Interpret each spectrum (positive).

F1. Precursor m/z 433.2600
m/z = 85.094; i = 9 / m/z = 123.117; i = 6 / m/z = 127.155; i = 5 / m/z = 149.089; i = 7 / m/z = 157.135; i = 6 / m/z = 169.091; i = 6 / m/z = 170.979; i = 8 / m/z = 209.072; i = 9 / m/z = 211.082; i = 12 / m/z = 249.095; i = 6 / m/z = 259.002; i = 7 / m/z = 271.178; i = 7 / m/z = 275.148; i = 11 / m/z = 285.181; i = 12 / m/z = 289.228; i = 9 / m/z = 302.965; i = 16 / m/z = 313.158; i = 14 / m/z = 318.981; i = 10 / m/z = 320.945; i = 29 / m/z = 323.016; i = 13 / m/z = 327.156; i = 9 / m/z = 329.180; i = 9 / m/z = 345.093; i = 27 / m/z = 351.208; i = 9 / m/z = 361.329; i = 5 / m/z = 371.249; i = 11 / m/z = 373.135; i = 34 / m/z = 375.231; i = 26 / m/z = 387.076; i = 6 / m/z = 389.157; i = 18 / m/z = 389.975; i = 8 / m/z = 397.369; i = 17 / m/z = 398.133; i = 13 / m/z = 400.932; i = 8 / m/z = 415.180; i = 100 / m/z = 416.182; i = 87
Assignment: Small ions: 157.135 C8H17N2O+, 123.117 C9H15+. Formula: undetermined. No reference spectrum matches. Retention time: 0.2 min.

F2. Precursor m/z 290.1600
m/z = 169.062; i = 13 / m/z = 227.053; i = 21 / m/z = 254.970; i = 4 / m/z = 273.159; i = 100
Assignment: Composition C13H24NO6+; not identified further. A better scan would help confirm this. Confidence 0.97. Retention time: 0.3 min.

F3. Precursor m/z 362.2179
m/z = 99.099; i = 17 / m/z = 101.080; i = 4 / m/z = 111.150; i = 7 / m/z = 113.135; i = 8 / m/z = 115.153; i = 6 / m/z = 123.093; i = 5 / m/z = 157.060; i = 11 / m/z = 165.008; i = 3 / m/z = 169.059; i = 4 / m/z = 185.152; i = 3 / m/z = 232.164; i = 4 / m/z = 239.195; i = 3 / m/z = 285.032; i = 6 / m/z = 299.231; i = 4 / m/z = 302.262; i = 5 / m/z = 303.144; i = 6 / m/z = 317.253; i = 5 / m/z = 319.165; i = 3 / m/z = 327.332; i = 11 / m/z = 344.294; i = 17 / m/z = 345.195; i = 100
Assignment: Formula: undetermined. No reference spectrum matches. Retention time: 0.4 min.

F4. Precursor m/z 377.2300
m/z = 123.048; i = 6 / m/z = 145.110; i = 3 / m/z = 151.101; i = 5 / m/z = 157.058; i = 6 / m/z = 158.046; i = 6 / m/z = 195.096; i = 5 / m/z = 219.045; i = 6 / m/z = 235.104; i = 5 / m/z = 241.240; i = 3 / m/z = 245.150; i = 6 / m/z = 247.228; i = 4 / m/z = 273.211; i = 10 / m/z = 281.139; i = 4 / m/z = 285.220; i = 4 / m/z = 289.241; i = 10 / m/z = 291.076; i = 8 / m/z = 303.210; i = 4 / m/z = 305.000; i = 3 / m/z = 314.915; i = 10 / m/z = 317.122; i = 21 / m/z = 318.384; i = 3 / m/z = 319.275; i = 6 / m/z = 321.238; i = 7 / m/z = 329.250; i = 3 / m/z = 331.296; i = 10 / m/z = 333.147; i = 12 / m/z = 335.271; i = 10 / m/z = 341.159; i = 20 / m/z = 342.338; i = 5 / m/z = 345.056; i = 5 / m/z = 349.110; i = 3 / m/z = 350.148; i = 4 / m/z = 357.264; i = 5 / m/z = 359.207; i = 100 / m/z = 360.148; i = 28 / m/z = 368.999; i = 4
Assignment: Best ion formula, uncertain: C20H34NaO5+. A better scan would help confirm this. Much of the strong signal is not assigned to this ion. Retention time: 0.4 min.

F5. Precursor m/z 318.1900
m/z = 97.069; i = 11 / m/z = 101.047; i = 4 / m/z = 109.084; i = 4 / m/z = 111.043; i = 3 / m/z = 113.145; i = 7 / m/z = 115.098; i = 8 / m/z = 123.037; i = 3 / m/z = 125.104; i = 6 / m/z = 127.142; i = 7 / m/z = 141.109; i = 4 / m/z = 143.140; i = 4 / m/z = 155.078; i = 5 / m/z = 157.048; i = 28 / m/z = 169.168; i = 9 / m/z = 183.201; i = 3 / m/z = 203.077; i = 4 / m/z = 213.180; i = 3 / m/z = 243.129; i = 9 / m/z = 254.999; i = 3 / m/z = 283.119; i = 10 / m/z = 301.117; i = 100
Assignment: Composition C15H28NO6+; not identified further. A better scan would help confirm this. Much of the strong signal is not assigned to this ion. Retention time: 0.5 min.

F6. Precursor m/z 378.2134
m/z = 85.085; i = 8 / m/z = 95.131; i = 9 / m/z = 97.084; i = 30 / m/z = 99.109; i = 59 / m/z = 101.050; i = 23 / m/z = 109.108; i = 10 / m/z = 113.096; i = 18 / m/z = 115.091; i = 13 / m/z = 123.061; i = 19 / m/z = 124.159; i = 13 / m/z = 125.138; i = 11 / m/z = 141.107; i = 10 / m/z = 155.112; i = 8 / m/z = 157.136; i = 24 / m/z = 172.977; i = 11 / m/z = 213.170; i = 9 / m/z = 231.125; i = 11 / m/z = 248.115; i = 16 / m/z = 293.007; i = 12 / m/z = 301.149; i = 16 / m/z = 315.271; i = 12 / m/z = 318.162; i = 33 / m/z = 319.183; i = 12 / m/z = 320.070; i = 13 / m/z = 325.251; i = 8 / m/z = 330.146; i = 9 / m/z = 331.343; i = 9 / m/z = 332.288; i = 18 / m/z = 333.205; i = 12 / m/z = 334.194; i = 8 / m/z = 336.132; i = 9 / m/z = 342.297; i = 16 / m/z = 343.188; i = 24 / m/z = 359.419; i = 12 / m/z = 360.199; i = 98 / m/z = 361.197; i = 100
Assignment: Best ion formula, uncertain: C17H32NO8+. A better scan would help confirm this. Retention time: 0.8 min.

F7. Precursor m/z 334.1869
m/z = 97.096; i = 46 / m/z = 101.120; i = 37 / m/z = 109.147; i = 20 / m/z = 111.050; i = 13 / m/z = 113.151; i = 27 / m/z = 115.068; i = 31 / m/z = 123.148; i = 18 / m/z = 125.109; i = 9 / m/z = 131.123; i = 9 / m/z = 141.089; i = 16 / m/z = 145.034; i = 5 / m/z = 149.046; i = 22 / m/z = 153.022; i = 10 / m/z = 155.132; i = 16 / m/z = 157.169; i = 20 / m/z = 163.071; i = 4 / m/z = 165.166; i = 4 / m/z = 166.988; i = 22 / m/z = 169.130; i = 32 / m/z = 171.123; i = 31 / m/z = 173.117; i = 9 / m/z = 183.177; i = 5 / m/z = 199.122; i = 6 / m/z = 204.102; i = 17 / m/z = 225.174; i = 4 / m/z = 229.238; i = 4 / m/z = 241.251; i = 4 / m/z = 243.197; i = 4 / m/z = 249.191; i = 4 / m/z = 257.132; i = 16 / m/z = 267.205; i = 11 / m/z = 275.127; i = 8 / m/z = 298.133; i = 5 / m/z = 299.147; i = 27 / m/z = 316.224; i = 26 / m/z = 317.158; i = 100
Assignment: Small ions: 157.169 C9H21N2+, 125.109 C7H13N2+. Formula: undetermined. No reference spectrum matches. Retention time: 0.9 min.

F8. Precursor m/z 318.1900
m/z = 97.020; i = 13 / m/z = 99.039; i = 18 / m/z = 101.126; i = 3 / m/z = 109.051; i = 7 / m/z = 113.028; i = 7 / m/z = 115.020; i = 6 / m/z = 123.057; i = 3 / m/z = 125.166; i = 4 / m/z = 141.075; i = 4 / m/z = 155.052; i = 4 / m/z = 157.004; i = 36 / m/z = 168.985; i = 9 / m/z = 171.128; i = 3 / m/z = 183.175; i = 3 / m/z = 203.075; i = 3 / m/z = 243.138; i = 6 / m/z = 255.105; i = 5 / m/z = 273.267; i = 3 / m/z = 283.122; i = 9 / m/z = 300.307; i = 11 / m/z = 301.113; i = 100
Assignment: Composition C15H28NO6+; not identified further. A better scan would help confirm this. Much of the strong signal is not assigned to this ion. Retention time: 1.1 min.

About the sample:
Acquired on: LTQ Velos ETD
Study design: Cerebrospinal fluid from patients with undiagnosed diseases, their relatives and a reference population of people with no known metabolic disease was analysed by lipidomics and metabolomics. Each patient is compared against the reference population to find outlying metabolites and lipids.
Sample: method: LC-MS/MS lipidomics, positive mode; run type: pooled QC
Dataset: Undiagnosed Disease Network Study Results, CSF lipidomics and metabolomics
